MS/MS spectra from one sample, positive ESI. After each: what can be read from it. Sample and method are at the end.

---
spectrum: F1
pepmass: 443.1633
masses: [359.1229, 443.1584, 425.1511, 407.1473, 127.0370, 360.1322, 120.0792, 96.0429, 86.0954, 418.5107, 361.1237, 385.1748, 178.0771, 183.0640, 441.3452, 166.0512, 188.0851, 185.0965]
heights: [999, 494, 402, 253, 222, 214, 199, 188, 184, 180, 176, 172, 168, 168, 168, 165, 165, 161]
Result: Precursor loses H2O to 425.1511. Fragments with one fitting formula: 86.0954 C5H12N+. Commonly read as 86.0954 (leucine or isoleucine immonium), though other structures fit. RT = 119 s

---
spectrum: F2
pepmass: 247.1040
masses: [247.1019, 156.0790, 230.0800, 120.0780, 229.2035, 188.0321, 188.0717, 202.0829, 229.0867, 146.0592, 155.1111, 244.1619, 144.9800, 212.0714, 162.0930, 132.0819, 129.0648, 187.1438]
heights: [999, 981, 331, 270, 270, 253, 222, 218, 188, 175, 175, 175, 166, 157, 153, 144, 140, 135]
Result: Precursor loses CH3NO to 202.0829, C3H9N to 188.0321. RT = 123 s

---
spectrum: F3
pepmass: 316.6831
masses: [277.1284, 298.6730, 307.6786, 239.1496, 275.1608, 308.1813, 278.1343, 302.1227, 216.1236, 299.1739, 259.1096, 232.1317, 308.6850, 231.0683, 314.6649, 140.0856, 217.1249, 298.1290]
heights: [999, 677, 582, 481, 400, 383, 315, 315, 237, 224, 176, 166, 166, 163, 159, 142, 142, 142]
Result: Precursor loses H2O to 298.6730. RT = 127 s

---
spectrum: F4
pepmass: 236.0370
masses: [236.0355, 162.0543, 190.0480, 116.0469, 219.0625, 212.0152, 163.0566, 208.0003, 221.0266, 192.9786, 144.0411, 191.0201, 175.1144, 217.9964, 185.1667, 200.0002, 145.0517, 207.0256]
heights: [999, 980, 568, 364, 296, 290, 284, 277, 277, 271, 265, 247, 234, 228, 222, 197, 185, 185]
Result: Formula candidates: C11H10NO3S+ (score 0.11, explains 35%). RT = 128 s

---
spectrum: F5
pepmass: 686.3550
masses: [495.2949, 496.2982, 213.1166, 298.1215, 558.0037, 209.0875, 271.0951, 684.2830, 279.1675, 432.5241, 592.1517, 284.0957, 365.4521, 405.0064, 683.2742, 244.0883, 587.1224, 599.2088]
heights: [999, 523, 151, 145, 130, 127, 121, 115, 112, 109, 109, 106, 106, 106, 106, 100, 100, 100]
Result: Formula candidates: C37H52NO11+ (score 0.11, explains 54%). RT = 148 s

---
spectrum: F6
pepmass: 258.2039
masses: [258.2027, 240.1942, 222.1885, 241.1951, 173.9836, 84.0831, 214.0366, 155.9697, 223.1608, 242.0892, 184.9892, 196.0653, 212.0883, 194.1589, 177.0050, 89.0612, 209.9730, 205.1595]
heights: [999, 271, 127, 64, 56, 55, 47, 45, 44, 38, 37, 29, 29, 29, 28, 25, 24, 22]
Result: Precursor loses H2O to 240.1942. RT = 153 s

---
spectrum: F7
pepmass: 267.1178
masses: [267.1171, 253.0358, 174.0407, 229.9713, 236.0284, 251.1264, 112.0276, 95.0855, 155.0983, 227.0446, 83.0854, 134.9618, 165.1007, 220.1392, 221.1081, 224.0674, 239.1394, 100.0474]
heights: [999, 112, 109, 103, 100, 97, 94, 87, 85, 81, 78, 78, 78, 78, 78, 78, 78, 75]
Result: Ion formula probably C12H20NaO5+. Another ion of the same compound would help confirm this. RT = 157 s

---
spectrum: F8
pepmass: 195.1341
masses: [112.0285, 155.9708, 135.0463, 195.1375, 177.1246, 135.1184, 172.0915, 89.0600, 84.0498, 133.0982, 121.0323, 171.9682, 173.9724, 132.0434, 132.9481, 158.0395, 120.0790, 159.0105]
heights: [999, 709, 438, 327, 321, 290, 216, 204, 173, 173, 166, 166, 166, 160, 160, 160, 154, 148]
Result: Precursor loses H2O to 177.1246. Fragments with one fitting formula: 89.0600 C4H9O2+. Commonly read as 89.0600 (polyethylene glycol unit), though other structures fit. RT = 159 s

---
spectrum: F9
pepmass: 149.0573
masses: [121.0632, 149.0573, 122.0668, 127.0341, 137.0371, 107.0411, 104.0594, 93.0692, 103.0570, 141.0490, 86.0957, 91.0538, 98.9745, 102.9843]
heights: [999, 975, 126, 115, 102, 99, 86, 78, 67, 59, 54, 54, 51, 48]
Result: Precursor loses CO to 121.0632. Fragments with one fitting formula: 86.0957 C5H12N+. RT = 160 s

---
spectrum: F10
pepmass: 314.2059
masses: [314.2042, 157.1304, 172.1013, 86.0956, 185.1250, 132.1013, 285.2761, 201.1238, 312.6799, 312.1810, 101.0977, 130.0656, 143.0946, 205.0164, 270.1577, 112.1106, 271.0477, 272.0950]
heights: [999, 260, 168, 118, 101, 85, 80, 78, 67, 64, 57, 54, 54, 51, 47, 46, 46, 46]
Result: Fragments with one fitting formula: 112.1106 C7H14N+, 101.0977 C6H13O+, 86.0956 C5H12N+. Commonly read as 86.0956 (leucine or isoleucine immonium), though other structures fit. RT = 163 s

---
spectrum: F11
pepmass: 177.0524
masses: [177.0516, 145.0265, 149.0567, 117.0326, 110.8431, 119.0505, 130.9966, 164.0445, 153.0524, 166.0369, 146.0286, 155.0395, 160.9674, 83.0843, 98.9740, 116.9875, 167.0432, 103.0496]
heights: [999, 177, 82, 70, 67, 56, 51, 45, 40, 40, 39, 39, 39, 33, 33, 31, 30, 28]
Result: Precursor loses CO to 149.0567, CH4O to 145.0265, C2H4O2 to 117.0326. RT = 170 s

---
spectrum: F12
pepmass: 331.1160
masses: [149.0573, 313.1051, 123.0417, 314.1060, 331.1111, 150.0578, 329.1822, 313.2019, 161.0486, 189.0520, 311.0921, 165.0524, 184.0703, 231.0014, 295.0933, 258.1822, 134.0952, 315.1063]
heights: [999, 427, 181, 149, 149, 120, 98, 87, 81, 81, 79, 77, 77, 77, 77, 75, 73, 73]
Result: The ion is C18H19O6+. This scan alone may not settle the call. Some main peaks are unassigned, so the spectrum may be mixed. RT = 173 s

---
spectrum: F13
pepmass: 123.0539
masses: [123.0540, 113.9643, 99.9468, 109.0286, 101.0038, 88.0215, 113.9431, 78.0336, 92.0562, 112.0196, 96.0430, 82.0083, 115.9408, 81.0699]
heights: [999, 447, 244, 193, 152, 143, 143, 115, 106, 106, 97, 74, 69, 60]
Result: Ion formula probably C6H7N2O+. This scan alone may not settle the call. Some main peaks are unassigned, so the spectrum may be mixed. RT = 173 s

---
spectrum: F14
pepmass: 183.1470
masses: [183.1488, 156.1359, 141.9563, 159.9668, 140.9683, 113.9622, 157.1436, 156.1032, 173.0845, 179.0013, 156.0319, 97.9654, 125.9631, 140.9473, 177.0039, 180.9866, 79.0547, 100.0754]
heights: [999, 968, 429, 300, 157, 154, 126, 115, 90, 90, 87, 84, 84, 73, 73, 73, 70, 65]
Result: The ion is C10H19N2O+. This scan alone may not settle the call. Some main peaks are unassigned, so the spectrum may be mixed. RT = 209 s

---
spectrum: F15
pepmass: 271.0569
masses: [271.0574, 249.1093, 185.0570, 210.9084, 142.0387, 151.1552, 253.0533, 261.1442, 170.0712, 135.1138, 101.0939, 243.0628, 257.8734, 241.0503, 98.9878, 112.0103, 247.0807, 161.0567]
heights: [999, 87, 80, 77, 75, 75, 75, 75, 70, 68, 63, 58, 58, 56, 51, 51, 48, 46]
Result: Ion formula probably C15H11O5+. This scan alone may not settle the call. RT = 264 s

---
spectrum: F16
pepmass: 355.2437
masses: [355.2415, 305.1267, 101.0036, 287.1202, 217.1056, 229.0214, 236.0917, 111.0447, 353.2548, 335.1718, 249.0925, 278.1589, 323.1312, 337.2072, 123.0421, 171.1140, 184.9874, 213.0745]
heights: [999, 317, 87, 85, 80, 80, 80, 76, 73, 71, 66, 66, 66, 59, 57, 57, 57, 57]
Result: Ion formula probably C18H36NaO5+. Another ion of the same compound would help confirm this. RT = 288 s

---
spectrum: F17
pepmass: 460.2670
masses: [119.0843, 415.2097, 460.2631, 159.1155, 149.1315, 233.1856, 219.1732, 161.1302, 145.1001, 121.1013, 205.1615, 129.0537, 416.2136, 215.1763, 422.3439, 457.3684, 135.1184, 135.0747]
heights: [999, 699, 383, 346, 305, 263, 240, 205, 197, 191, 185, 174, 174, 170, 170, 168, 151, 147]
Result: Precursor loses C2H7N to 415.2097. Fragments with one fitting formula: 135.1184 C10H15+. RT = 387 s

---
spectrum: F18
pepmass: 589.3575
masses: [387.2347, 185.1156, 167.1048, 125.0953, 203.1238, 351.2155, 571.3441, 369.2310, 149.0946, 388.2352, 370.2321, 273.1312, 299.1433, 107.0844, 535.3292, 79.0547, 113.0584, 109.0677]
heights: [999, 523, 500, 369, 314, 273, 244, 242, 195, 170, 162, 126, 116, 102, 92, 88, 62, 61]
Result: Precursor loses H2O to 571.3441. Fragments with one fitting formula: 79.0547 C6H7+. RT = 403 s

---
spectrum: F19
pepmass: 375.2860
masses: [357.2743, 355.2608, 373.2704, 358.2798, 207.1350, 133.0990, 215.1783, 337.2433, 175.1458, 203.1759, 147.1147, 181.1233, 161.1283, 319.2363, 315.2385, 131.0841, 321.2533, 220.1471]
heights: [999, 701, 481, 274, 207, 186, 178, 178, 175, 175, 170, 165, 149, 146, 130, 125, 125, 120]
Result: The ion is C24H39O3+. This scan alone may not settle the call. RT = 408 s

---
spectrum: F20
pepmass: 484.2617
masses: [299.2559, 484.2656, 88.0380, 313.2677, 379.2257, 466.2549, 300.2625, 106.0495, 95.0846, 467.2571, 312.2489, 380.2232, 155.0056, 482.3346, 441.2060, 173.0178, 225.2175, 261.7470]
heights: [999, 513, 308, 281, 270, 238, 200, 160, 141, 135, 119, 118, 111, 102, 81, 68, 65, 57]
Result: A weak lead: LPS 15:0, C21H42NO9P, [M+H]+. This scan alone may not settle the call. RT = 419 s.
Annotated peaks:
88.0380 = C3H6NO2+
95.0846 = C7H11+
106.0495 = C3H8NO3+
299.2559 = C18H35O3+
379.2257 = C18H36O6P+
380.2232 = C17H35NO6P+
466.2549 = C21H41NO8P+ loss of H2O
484.2656 = precursor

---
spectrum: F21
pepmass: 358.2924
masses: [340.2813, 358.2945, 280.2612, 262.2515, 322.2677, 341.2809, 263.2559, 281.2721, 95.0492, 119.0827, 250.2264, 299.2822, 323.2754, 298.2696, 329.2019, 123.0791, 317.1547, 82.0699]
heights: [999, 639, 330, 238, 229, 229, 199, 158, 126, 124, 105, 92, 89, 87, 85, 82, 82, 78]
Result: The ion is C20H40NO4+. This scan alone may not settle the call. RT = 437 s.
Annotated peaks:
95.0492 = C6H7O+
123.0791 = C8H11O+
262.2515 = C18H32N+ loss of C2H8O4
280.2612 = C18H34NO+ loss of C2H6O3
340.2813 = C20H38NO3+ loss of H2O
358.2945 = precursor

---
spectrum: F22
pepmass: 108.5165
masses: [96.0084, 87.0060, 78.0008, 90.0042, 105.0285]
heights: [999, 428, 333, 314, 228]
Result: Unknown. RT = 480 s

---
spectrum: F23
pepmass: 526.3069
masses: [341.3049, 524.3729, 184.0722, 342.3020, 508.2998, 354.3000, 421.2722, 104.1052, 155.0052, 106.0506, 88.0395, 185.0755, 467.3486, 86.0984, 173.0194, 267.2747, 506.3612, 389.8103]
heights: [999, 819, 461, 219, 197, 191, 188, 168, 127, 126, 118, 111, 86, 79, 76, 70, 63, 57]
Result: Precursor loses H2O to 508.2998. Fragments with one fitting formula: 104.1052 C5H14NO+, 88.0395 C3H6NO2+. Commonly read as 104.1052 (choline), though other structures fit. RT = 504 s

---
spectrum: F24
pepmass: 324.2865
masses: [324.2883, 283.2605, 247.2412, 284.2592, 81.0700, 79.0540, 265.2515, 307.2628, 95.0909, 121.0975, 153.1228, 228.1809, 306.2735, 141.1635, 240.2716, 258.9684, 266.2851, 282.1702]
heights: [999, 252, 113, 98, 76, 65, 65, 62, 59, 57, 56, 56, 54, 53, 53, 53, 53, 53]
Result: The ion is C20H38NO2+. This scan alone may not settle the call. RT = 508 s

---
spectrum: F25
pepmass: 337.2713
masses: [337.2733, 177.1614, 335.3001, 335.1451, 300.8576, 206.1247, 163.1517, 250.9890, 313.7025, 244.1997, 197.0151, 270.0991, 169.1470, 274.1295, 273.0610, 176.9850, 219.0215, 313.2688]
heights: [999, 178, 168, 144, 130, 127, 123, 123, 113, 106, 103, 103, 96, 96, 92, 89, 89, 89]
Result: Ion formula probably C21H37O3+. This scan alone may not settle the call. Some main peaks are unassigned, so the spectrum may be mixed. RT = 543 s

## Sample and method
Species: Mus musculus
Instrument: maXis
Preparation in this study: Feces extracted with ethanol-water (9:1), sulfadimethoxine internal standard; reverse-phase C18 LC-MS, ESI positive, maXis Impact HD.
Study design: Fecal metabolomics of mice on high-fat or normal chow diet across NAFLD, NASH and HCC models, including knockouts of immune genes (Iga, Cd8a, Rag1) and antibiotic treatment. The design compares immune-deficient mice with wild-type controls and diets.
This injection: treatment: normal chow diet; genotype: wild type; method: reverse phase C18, ESI positive, maXis Impact HD; extract: ethanol-water (9:1); strain: C57Bl/6; health: NASH,lean, adenomas; antibiotics: none; material: feces; time: 11 months
Title: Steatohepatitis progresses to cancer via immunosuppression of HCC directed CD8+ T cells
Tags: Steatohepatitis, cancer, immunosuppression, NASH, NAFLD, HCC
